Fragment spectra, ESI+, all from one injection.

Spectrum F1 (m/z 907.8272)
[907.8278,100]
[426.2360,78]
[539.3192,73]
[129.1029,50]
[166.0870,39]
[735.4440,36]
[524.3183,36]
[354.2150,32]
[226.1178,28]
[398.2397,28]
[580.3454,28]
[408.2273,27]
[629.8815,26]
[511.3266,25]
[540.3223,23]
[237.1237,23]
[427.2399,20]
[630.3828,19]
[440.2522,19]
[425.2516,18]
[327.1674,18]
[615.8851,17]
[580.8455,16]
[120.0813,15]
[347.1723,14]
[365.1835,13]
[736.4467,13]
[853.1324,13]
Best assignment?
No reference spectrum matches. Formula: undetermined. Small ions: 129.1029 C6H13N2O+, 120.0813 C8H10N+. Observed at 253 s.

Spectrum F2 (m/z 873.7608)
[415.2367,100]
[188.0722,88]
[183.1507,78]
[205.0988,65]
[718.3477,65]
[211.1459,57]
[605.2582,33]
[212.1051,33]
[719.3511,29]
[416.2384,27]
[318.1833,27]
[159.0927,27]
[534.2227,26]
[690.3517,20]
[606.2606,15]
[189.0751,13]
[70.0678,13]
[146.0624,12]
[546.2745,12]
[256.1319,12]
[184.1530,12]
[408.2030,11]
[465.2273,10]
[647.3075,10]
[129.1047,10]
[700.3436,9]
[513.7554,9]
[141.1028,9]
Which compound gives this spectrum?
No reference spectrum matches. Formula: undetermined. Small ions: 159.0927 C10H11N2+, 141.1028 C7H13N2O+. Observed at 278 s.

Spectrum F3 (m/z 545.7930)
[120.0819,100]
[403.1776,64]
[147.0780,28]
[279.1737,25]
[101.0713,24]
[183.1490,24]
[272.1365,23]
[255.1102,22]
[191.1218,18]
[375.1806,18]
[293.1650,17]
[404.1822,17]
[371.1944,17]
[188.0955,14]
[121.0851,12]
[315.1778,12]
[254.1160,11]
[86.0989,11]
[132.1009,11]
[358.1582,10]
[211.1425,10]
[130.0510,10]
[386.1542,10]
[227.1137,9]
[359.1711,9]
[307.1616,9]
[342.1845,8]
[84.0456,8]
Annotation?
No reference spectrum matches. Formula: undetermined. Small ions: 130.0510 C5H8NO3+, 120.0819 C8H10N+, 101.0713 C4H9N2O+. Observed at 263 s.

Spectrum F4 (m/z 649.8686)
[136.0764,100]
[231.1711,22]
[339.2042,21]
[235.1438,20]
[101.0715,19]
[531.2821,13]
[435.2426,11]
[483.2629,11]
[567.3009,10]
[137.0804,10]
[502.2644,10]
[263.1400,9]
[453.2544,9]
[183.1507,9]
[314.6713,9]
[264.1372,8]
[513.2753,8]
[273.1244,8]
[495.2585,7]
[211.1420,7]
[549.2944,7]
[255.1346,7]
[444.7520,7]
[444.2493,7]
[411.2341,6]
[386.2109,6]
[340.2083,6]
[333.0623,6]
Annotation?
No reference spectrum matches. Formula: undetermined. Small ions: 136.0764 C8H10NO+, 101.0715 C4H9N2O+. Observed at 259 s.

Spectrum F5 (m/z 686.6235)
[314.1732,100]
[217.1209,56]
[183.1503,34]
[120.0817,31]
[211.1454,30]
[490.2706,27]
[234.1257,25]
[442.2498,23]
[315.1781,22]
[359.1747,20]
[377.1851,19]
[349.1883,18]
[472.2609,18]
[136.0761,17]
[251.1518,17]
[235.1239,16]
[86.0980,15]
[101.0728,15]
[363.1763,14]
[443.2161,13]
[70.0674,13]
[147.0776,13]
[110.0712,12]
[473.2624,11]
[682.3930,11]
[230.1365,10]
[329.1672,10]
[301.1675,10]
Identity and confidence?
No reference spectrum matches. Formula: undetermined. Small ions: 136.0761 C8H10NO+, 120.0817 C8H10N+, 110.0712 C5H8N3+. Observed at 279 s.

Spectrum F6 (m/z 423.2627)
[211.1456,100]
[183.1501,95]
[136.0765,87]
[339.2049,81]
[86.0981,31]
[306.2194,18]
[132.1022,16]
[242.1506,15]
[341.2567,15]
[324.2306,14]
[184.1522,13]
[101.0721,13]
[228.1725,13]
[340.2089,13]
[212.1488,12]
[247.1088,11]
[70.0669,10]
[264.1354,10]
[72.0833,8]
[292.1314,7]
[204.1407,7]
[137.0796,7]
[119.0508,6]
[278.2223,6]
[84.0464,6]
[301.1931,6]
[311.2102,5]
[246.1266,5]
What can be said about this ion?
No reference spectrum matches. Formula: undetermined. Small ions: 136.0765 C8H10NO+, 132.1022 C6H14NO2+, 101.0721 C4H9N2O+. Observed at 268 s.

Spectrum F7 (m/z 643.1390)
[333.0641,100]
[415.2365,25] C23H27N8+
[183.1498,24] C10H19N2O+
[211.1453,20]
[334.0639,18]
[567.3161,15]
[454.2318,14]
[468.2479,12]
[86.0981,12]
[205.0998,12]
[226.1220,11]
[355.1628,11]
[318.1829,10]
[568.3242,8]
[157.0979,7] C7H13N2O2+
[244.0952,6]
[462.2448,5]
[539.3284,5]
[469.2478,5]
[102.0576,5]
Best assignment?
Ion formula probably C24H28N8NaO8S2+. A better scan would help confirm this. Observed at 261 s.

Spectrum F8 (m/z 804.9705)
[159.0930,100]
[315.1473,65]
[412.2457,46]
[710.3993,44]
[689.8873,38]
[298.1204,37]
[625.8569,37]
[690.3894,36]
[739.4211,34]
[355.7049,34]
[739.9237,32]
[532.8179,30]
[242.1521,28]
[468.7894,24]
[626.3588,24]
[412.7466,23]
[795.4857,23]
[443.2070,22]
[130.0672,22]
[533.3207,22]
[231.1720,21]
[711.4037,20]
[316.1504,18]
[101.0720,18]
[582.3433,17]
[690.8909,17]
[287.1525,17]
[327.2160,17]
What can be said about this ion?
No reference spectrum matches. Formula: undetermined. Small ions: 101.0720 C4H9N2O+. Observed at 277 s.

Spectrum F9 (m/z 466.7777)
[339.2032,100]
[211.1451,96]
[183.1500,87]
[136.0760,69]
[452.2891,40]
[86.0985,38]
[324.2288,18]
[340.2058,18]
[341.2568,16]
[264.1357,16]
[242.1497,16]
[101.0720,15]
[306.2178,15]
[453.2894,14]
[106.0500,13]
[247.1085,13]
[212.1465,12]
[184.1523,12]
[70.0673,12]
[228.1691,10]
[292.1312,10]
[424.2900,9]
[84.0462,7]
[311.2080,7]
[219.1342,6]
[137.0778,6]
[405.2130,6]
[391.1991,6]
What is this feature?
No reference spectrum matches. Formula: undetermined. Small ions: 106.0500 C3H8NO3+, 101.0720 C4H9N2O+. Observed at 256 s.

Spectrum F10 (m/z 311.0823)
[156.0777,100] C6H10N3O2+ from *Nc1cc(OC)nc(OC)n1
[108.0455,40] C6H6NO+
[156.0122,35] C6H6NO2S+ from *S(=O)(=O)c1ccc(N)cc1
[311.0824,15] C12H15N4O4S+ (precursor)
[154.0621,13] C6H8N3O2+ from *Nc1cc(OC)nc(OC)n1
[245.1040,10] C12H13N4O2+
[173.0592,9]
[92.0508,9] C6H6N+ from *c1ccc(N)cc1
[218.0237,8] C6H8N3O4S+ from *S(=O)(=O)Nc1cc(OC)nc(OC)n1
[155.0691,7]
[157.0802,6]
[141.0537,5]
[127.0508,4] C5H7N2O2+
[230.0804,4]
Identity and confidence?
[M+H]+ of C12H14N4O4S, probably Sulfadimethoxine, COc1cc(NS(=O)(=O)c2ccc(N)cc2)nc(OC)n1. Likely class: Benzene and substituted derivatives. Observed at 260 s.
Ranked candidates for C12H14N4O4S [M+H]+: Sulfadimethoxine, COc1cc(NS(=O)(=O)c2ccc(N)cc2)nc(OC)n1 (79%) | sulphamoprine, COc1cc(OC)nc(NS(=O)(=O)c2ccc(N)cc2)n1 (9%) | Sulfadoxine, COc1ncnc(NS(=O)(=O)c2ccc(N)cc2)c1OC (5%) | not listed (7%)

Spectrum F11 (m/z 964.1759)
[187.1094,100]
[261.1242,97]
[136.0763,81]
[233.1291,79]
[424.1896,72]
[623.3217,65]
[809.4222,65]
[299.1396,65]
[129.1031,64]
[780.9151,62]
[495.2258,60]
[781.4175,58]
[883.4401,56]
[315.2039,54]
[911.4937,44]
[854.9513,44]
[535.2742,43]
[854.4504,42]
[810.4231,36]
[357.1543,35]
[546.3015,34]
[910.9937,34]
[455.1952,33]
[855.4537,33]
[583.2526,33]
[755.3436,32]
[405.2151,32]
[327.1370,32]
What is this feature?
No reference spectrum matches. Formula: undetermined. Small ions: 136.0763 C8H10NO+, 129.1031 C6H13N2O+. Observed at 261 s.

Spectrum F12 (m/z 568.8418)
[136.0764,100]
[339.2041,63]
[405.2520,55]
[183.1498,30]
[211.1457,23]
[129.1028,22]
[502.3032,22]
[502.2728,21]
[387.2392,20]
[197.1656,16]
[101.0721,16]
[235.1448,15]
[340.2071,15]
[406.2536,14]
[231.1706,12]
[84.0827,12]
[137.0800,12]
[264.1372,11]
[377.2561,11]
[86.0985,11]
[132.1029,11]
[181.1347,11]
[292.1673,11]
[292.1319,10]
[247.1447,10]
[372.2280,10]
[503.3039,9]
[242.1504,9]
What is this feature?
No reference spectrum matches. Formula: undetermined. Small ions: 136.0764 C8H10NO+, 132.1029 C6H14NO2+, 129.1028 C6H13N2O+, 101.0721 C4H9N2O+. Observed at 260 s.

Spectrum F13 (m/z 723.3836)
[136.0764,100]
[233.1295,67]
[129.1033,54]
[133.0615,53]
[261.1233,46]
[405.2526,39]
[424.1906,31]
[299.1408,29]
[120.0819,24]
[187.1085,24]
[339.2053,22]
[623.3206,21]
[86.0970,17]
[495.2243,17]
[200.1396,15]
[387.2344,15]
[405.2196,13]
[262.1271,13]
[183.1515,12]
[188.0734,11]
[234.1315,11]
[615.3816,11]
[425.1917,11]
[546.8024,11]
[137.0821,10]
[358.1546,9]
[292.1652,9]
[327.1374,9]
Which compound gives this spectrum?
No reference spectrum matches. Tentative formulas, best first: C38H56N2NaO10+, score 0.09. Small ions: 136.0764 C8H10NO+, 129.1033 C6H13N2O+, 120.0819 C8H10N+, 86.0970 C5H12N+. Observed at 262 s.

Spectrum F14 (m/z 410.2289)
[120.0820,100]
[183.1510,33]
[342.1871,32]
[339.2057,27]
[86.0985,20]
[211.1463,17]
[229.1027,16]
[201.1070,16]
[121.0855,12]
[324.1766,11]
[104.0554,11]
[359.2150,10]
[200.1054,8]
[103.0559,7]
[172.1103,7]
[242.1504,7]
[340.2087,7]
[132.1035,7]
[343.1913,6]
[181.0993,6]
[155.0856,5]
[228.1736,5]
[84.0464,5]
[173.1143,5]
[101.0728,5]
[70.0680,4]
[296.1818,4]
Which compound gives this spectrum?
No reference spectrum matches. Formula: undetermined. Small ions: 155.0856 C12H11+, 120.0820 C8H10N+. Observed at 276 s.

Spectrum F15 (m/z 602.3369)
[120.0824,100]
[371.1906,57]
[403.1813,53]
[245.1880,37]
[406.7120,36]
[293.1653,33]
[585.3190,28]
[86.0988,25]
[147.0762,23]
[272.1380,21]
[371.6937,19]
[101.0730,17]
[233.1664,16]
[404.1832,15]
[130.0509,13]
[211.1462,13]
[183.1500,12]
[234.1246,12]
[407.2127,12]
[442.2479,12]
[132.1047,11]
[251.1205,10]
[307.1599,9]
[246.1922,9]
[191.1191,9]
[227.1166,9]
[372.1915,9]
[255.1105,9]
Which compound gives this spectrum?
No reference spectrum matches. Formula: undetermined. Small ions: 147.0762 C5H11N2O3+, 130.0509 C5H8NO3+. Observed at 281 s.

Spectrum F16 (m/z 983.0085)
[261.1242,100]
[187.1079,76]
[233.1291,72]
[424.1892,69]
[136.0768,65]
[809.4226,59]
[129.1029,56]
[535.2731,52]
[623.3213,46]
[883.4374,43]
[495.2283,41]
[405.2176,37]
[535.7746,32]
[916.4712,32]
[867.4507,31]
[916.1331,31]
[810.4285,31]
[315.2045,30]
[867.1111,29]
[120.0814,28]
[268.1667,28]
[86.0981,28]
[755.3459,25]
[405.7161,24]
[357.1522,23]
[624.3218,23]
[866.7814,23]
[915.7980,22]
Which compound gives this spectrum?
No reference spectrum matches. Formula: undetermined. Small ions: 136.0768 C8H10NO+, 129.1029 C6H13N2O+, 120.0814 C8H10N+. Observed at 264 s.

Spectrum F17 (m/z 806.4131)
[806.4132,100] C41H56N7O10+ (precursor)
[491.2530,90] C24H35N4O7+
[227.1039,64]
[326.1730,52]
[169.0984,31] C8H13N2O2+
[492.2552,29]
[641.3334,22]
[141.1030,15] C7H13N2O+
[316.1666,14] C17H22N3O3+
[199.1094,13] C9H15N2O3+
[542.2615,13]
[638.3224,12]
[265.1561,12] C14H21N2O3+
[642.3369,12] C32H46N6O8+•
[473.2406,11]
[327.1766,11]
[245.1293,10] C14H17N2O2+
[613.3378,10]
[374.1739,9]
[120.0820,9] C8H10N+
[228.1071,7]
[413.2215,7]
[397.2103,7] C18H29N4O6+
[735.3727,7] C38H51N6O9+
[217.1342,6] C13H17N2O+
[229.1175,5]
[298.1724,5] C9H24N5O6+
[166.0875,5] C9H12NO2+
What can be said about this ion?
Likely CC(N)C(=O)N1CCCC1C(=O)NC(Cc1ccccc1)C(=O)N1CCCC1C(=O)NC(CCC(=O)O)C(=O)NC(C(=O)NC(Cc1ccccc1)C(=O)O)C(C)C or a close isomer (C41H55N7O10, [M+H]+). Likely class: Carboxylic acids and derivatives. Observed at 268 s.
Ranked candidates for C41H55N7O10 [M+H]+: CC(N)C(=O)N1CCCC1C(=O)NC(Cc1ccccc1)C(=O)N1CCCC1C(=O)NC(CCC(=O)O)C(=O)NC(C(=O)NC(Cc1ccccc1)C(=O)O)C(C)C (74%) | not listed (26%)

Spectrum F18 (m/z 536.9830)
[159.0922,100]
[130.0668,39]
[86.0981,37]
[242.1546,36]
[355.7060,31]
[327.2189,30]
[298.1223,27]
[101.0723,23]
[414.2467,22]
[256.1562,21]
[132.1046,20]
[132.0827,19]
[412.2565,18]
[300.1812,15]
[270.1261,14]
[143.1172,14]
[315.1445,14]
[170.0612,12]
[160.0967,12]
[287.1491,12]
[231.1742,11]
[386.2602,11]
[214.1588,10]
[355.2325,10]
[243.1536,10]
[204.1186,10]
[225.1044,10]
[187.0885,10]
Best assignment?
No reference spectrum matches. Formula: undetermined. Small ions: 159.0922 C10H11N2+. Observed at 278 s.

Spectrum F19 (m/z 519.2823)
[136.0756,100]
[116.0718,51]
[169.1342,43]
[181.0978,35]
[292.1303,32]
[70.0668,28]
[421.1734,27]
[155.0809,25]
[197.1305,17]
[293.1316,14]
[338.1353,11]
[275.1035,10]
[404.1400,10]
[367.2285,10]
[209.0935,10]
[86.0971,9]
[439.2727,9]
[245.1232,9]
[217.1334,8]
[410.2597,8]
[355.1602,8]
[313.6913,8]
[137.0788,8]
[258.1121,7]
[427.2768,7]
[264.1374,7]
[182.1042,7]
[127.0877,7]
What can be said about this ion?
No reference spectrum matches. Formula: undetermined. Small ions: 169.1342 C9H17N2O+, 127.0877 C6H11N2O+, 116.0718 C5H10NO2+, 86.0971 C5H12N+. Observed at 257 s.

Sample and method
Organism or sample type: Bos taurus (cow) with fermenting bacteria
Acquired on: maXis
Study design: Metabolite profiling of commercial and homemade yogurts, milk with yogurt culture, and organic milk from a food metabolomics class project. Samples differ by product type and brand, with a few runs of solvent blanks and standards.
Extract: ethanol-water (19:1)
Method: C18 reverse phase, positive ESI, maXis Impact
Material: yogurt
Brand: Kroger
Title: Sytem wide MS class 2018 Food group 4 milk yogurt
Keywords: yogurt, milk, food, GFOP
